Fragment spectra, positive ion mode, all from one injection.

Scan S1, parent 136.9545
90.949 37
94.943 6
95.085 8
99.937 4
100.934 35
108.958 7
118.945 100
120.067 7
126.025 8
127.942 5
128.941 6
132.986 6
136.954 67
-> Reads as inorganic or metal-containing ion. (p = 0.80). Retention 1.2 min.

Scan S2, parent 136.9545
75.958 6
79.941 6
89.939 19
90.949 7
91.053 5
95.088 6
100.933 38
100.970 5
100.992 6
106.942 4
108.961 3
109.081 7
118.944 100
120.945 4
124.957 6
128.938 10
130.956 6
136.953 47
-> Reads as inorganic or metal-containing ion. (p = 0.80). Retention 1.2 min.

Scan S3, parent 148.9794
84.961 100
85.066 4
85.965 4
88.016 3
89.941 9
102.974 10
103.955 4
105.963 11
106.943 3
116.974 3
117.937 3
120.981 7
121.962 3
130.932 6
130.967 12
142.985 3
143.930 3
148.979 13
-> Reads as inorganic or metal-containing ion. (p = 0.80). Retention 1.2 min.

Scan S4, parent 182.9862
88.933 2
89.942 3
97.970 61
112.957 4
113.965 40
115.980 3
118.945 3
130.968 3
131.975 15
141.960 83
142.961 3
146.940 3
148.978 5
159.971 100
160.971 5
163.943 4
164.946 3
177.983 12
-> Reads as inorganic or metal-containing ion. (p = 0.80). Retention 1.2 min.

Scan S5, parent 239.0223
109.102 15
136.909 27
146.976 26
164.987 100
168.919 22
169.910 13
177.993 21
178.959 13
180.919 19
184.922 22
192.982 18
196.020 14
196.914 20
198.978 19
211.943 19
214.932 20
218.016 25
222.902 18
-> Reads as inorganic or metal-containing ion. (p = 0.65). Retention 1.2 min.

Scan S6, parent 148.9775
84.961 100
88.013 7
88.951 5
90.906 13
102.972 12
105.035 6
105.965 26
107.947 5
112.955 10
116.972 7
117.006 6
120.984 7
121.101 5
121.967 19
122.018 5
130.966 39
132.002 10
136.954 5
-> Reads as inorganic or metal-containing ion. (p = 0.65). Retention 1.2 min.

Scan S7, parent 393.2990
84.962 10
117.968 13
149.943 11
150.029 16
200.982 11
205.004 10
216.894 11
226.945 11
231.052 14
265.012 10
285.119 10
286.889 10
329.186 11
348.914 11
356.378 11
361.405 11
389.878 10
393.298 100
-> Ion formula probably C22H42NaO4+. This ion alone may not settle the call. Much of the strong signal is not assigned to this ion. Retention 1.2 min.

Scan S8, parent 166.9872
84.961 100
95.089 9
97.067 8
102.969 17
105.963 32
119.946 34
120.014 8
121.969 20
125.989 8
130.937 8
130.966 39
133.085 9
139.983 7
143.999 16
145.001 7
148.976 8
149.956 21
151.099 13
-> Reads as inorganic or metal-containing ion. (p = 0.65). Retention 1.2 min.

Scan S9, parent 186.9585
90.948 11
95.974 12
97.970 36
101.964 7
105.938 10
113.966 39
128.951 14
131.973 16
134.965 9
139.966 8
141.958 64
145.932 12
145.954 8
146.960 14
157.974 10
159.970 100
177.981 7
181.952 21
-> Reads as inorganic or metal-containing ion. (p = 0.80). Retention 1.2 min.

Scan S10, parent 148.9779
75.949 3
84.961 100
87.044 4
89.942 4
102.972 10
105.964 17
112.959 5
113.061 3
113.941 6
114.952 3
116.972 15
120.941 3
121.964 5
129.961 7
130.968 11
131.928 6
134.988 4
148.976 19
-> Reads as inorganic or metal-containing ion. (p = 0.65). Retention 1.2 min.

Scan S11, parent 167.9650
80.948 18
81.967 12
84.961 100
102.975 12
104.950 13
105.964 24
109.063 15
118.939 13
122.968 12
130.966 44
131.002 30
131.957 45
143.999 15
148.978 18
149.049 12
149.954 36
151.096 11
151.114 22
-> Reads as inorganic or metal-containing ion. (p = 0.65). Retention 1.3 min.

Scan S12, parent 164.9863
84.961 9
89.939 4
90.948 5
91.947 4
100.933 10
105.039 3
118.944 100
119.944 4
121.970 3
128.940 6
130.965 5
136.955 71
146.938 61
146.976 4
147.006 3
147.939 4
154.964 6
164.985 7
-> Reads as inorganic or metal-containing ion. (p = 0.80). Retention 1.3 min.

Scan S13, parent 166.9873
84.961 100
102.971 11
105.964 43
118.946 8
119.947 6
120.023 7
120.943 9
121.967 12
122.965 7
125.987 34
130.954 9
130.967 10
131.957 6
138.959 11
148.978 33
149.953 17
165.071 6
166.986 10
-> Reads as inorganic or metal-containing ion. (p = 0.80). Retention 1.3 min.

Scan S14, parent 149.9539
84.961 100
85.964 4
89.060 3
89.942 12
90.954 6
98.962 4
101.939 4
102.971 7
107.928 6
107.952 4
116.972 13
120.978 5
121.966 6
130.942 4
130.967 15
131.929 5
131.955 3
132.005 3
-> Reads as inorganic or metal-containing ion. (p = 0.80). Retention 1.3 min.

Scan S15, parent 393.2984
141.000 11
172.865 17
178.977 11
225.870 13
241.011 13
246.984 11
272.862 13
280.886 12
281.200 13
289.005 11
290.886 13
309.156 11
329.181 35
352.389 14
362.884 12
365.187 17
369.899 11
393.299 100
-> Ion formula probably C22H42NaO4+. This ion alone may not settle the call. Much of the strong signal is not assigned to this ion. Retention 1.3 min.

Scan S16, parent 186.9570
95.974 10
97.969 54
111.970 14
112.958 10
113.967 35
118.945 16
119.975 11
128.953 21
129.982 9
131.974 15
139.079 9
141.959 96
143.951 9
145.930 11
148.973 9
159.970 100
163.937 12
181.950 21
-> Reads as inorganic or metal-containing ion. (p = 0.80). Retention 1.3 min.

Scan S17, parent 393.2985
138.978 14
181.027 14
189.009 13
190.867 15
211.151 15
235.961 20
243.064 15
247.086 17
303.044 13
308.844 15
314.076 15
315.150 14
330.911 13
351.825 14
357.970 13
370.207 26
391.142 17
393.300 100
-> The ion is C22H42NaO4+. This ion alone may not settle the call. Much of the strong signal is not assigned to this ion. Retention 1.3 min.

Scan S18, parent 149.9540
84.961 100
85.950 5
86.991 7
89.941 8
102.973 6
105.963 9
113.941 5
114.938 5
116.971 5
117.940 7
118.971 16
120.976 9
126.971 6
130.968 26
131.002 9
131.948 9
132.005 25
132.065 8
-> Reads as inorganic or metal-containing ion. (p = 0.65). Retention 1.3 min.

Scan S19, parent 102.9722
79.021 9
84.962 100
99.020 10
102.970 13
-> Reads as inorganic or metal-containing ion. A better scan would help confirm this. (p = 0.78). Retention 1.3 min.

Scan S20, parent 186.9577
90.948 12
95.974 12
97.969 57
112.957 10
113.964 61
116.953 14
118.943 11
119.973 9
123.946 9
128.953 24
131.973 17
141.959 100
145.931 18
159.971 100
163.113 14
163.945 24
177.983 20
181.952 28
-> Reads as inorganic or metal-containing ion. (p = 0.80). Retention 1.3 min.

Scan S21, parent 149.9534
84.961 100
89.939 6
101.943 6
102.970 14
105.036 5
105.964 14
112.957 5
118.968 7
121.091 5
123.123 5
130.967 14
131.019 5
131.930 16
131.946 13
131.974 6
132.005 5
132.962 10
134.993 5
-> Reads as inorganic or metal-containing ion. (p = 0.65). Retention 1.3 min.

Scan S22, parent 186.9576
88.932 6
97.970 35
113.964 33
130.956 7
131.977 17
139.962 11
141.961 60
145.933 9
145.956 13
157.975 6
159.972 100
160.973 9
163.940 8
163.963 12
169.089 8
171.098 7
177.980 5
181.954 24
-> Reads as inorganic or metal-containing ion. (p = 0.80). Retention 1.3 min.

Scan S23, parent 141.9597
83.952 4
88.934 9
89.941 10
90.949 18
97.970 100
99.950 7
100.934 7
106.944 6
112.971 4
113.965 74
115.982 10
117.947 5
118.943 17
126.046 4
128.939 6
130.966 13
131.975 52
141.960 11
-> Reads as inorganic or metal-containing ion. (p = 0.80). Retention 1.4 min.

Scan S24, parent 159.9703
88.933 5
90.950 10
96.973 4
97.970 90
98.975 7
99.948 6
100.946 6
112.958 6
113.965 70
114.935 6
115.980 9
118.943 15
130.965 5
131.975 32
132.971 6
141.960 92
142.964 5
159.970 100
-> Reads as inorganic or metal-containing ion. (p = 0.80). Retention 1.4 min.

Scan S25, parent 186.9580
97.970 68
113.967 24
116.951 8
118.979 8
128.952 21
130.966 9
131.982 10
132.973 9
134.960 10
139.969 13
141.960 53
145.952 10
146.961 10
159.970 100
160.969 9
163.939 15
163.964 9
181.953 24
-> Reads as inorganic or metal-containing ion. (p = 0.80). Retention 1.4 min.

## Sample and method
Instrument: maXis 4G
Run type: blank
Project: GF vs SPF murine portal peripheral blood
Tags: blood, mouse, bile acids, portal, peripheral, SPF
